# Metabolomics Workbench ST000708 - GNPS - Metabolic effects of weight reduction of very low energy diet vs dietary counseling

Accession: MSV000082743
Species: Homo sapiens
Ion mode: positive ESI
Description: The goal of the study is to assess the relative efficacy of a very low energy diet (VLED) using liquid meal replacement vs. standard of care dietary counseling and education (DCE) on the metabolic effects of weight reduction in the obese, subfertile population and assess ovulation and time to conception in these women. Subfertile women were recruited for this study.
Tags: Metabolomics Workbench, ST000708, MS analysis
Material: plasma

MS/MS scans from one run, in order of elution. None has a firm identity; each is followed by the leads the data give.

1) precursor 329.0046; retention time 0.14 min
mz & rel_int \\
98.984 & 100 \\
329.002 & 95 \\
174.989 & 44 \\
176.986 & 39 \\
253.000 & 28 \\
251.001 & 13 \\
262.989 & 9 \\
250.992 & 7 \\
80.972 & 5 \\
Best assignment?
Ion formula probably C9H19Cl3O4P+. The selected precursor is its M+2 isotope peak.

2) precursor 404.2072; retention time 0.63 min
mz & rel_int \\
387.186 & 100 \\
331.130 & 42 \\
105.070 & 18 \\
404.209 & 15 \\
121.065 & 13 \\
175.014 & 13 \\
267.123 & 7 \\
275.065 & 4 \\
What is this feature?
Ion formula probably C22H30NO6+. Another ion of the same compound would help confirm this.

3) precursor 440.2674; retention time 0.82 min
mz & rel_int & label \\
440.268 & 100 & precursor \\
180.979 & 85 & C4H5O6S+ \\
423.238 & 54 & C20H39O7S+ \\
198.989 & 54 & C4H7O7S+ \\
311.117 & 43 &  \\
71.087 & 13 &  \\
113.132 & 13 & C8H17+ (piece *CC(CC)CCCC) \\
57.072 & 10 &  \\
99.007 & 8 & C4H3O3+ \\
398.965 & 7 &  \\
101.024 & 5 & C4H5O3+ \\
259.938 & 4 &  \\
134.974 & 4 & C3H3O4S+ \\
256.967 & 4 &  \\
Identity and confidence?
Likely Docusate, CCCCC(CC)COC(=O)CC(C(=O)OCC(CC)CCCC)S(=O)(=O)O (C20H38O7S, [M+NH4]+). Likely class: Fatty Acyls. Confidence 0.77.
Chance of each structure for C20H38O7S [M+NH4]+: 0.77 Docusate, CCCCC(CC)COC(=O)CC(C(=O)OCC(CC)CCCC)S(=O)(=O)O; 0.04 1,4-dioctoxy-1,4-dioxobutane-2-sulfonic acid, CCCCCCCCOC(=O)CC(C(=O)OCCCCCCCC)S(=O)(=O)O; 0.19 something else

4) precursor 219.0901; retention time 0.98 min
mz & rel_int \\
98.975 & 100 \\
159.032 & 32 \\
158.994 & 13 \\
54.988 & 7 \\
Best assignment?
Reads as metal adduct ion. Confidence 0.71.

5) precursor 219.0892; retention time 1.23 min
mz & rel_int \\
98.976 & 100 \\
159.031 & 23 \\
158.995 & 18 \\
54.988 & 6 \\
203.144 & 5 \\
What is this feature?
Reads as metal adduct ion. Confidence 0.71.

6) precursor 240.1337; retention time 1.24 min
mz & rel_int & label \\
240.134 & 100 & precursor \\
127.087 & 76 & C6H11N2O+ \\
85.040 & 29 &  \\
198.100 & 9 & C9H14N2O3+• \\
198.086 & 9 & C8H12N3O3+ \\
180.981 & 6 &  \\
198.119 & 5 &  \\
Best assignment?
Ion formula probably C11H18N3O3+. Confidence 0.59.

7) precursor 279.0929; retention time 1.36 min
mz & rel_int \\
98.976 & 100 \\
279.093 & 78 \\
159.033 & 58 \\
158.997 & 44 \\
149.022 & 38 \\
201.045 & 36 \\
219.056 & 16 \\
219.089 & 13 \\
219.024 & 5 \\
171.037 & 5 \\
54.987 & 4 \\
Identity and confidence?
The ion is C18H16OP+. Much of the strong signal is not assigned to this ion.

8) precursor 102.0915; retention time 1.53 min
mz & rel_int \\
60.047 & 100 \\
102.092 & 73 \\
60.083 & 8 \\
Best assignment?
Ion formula probably C5H12NO+.

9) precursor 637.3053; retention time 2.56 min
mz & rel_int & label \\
637.303 & 100 & precursor \\
581.240 & 60 & C29H43O8P2+ \\
525.178 & 19 & C25H35O8P2+ \\
337.023 & 5 &  \\
393.087 & 5 & C15H23O8P2+ \\
469.113 & 4 & C21H27O8P2+ \\
What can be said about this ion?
Ion formula probably C33H51O8P2+. Another ion of the same compound would help confirm this. Confidence 0.76.

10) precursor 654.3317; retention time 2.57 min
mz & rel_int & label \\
637.303 & 100 & C33H51O8P2+ \\
581.240 & 42 & C29H43O8P2+ \\
654.330 & 19 & precursor \\
525.178 & 12 & C25H35O8P2+ \\
Which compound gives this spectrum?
Tentatively CC(C)(C)c1ccc(OP2(=O)OCC3(CO2)COP(=O)(Oc2ccc(C(C)(C)C)cc2C(C)(C)C)OC3)c(C(C)(C)C)c1 (C33H50O8P2, [M+NH4]+). Confidence 0.63.
Chance of each structure for C33H50O8P2 [M+NH4]+: 0.63 CC(C)(C)c1ccc(OP2(=O)OCC3(CO2)COP(=O)(Oc2ccc(C(C)(C)C)cc2C(C)(C)C)OC3)c(C(C)(C)C)c1; 0.37 something else

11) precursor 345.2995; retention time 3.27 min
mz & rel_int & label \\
327.290 & 100 & C20H39O3+ \\
345.303 & 29 & precursor \\
253.252 & 24 & C17H33O+ \\
328.081 & 9 &  \\
95.085 & 8 & C7H11+ \\
271.264 & 6 & C17H35O2+ \\
57.072 & 5 &  \\
71.088 & 5 &  \\
Identity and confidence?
Tentatively the lipid MG 17:0 (C20H40O4, [M+H]+). Confidence 0.62.

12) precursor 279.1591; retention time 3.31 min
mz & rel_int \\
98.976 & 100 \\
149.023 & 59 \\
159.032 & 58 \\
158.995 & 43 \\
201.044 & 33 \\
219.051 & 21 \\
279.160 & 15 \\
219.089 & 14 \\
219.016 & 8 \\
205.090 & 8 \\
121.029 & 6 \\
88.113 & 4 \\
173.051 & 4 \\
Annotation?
Probably not a sample metabolite as such: calcium adduct ion, CaC10H27N2O4+. Confidence 0.73.

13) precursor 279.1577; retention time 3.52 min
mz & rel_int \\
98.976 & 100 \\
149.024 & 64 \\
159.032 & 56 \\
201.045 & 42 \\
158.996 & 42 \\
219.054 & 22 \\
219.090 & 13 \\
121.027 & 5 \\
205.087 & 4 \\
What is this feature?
Ion formula probably C16H23O4+. Possibly formed in the source. Much of the strong signal is not assigned to this ion.

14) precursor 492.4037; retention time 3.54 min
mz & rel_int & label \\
102.128 & 100 &  \\
492.400 & 54 & precursor \\
363.170 & 26 &  \\
475.294 & 22 &  \\
419.235 & 12 &  \\
307.106 & 8 &  \\
100.114 & 7 &  \\
149.021 & 4 &  \\
391.281 & 4 & C24H39O4+ \\
What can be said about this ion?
Ion formula probably C30H54NO4+. This spectrum alone may not be enough to confirm it. Confidence 0.70.

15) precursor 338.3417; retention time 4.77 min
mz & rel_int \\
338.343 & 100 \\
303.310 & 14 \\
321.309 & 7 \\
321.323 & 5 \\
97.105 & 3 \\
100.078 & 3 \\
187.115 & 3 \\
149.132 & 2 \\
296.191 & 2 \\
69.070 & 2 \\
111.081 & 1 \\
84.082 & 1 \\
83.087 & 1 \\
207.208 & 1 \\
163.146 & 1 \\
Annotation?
The ion is C22H44NO+.

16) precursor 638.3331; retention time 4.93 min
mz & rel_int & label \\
621.309 & 100 & C33H51O7P2+ \\
509.184 & 21 & C25H35O7P2+ \\
565.247 & 18 & C29H43O7P2+ \\
638.333 & 15 & precursor \\
453.122 & 5 & C21H27O7P2+ \\
What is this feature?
Ion formula probably C33H54NO7P2+. Confidence 0.59.
Chance of each structure for C33H50O7P2 [M+NH4]+: 0.39 CC(C)(C)c1ccc(OP2OCC3(CO2)COP(=O)(Oc2ccc(C(C)(C)C)cc2C(C)(C)C)OC3)c(C(C)(C)C)c1; 0.61 something else

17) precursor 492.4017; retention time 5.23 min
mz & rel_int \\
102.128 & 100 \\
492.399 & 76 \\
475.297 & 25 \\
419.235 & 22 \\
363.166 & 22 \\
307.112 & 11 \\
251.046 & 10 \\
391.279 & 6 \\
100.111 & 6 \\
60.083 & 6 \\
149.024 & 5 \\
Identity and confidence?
Small ions: 102.128 C6H16N+, 100.111 C6H14N+.

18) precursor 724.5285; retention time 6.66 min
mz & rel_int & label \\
361.273 & 100 & C23H37O3+ \\
724.525 & 85 & precursor \\
364.261 & 77 &  \\
583.507 & 46 & C39H67O3+ \\
484.282 & 12 & C25H43NO6P+ \\
706.516 & 8 & C41H73NO6P+ \\
266.284 & 8 & C18H36N+ \\
203.179 & 7 & C15H23+ \\
279.269 & 7 & C19H35O+ \\
269.226 & 6 & C20H29+ \\
Best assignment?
Tentatively the lipid PE O-36:5 (C41H74NO7P, [M+H]+). Confidence 0.59.

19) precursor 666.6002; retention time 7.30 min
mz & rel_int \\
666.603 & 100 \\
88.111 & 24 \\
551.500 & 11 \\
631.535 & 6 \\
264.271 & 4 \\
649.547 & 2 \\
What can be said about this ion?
Small ions: 88.111 C5H14N+. Formula candidates: C41H80NO5+, score 0.35.

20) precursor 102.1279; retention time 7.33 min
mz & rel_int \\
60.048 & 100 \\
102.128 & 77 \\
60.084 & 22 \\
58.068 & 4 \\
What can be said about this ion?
Ion formula probably C6H16N+. Much of the strong signal is not assigned to this ion.

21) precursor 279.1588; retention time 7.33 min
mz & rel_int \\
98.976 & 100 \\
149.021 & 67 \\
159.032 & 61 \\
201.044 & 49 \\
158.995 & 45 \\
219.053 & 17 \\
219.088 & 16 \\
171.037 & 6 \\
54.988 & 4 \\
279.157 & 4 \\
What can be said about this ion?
Probably not a sample metabolite as such: calcium adduct ion, CaC10H27N2O4+. Confidence 0.73.

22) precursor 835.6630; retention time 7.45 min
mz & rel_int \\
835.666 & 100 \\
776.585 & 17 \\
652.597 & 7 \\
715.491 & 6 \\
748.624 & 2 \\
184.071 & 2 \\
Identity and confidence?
Ion formula probably C47H93N2NaO6P+. This scan alone may not settle the call.

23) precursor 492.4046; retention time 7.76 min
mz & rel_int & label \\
102.128 & 100 &  \\
492.402 & 50 & precursor \\
475.296 & 31 &  \\
363.167 & 23 &  \\
307.109 & 11 &  \\
419.231 & 9 &  \\
100.110 & 9 &  \\
149.023 & 7 & C8H5O3+ \\
101.114 & 5 &  \\
Best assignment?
Ion formula probably C30H54NO4+. This spectrum alone may not be enough to confirm it. Confidence 0.67.

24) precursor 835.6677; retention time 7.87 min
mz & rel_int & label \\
835.664 & 100 & precursor \\
776.595 & 18 & C46H83NO6P+ \\
652.599 & 11 & C44H78NO2+ \\
715.467 & 3 &  \\
693.629 & 1 &  \\
775.491 & 1 &  \\
Which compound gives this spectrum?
Ion formula probably C49H92N2O6P+. Confidence 0.81.

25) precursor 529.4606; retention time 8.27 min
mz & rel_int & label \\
529.458 & 100 & precursor \\
487.448 & 13 & C33H59O2+ \\
235.169 & 12 & C15H23O2+ \\
219.174 & 9 & C15H23O+ \\
512.500 & 4 &  \\
473.439 & 3 &  \\
219.191 & 2 &  \\
167.076 & 2 &  \\
259.167 & 2 & C17H23O2+ \\
233.190 & 2 & C16H25O+ \\
161.093 & 2 &  \\
512.365 & 1 &  \\
480.453 & 1 &  \\
203.105 & 1 & C13H15O2+ \\
149.055 & 1 &  \\
203.154 & 1 &  \\
179.108 & 1 &  \\
163.114 & 1 &  \\
What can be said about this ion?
Tentatively CCCCCCCCCCCCCCCCCCOC(=O)C=Cc1cc(C(C)(C)C)c(O)c(C(C)(C)C)c1 or a related isomer (C35H60O3, [M+H]+). This scan alone may not settle the call. Confidence 0.60.
Chance of each structure for C35H60O3 [M+H]+: 0.60 CCCCCCCCCCCCCCCCCCOC(=O)C=Cc1cc(C(C)(C)C)c(O)c(C(C)(C)C)c1; 0.40 something else
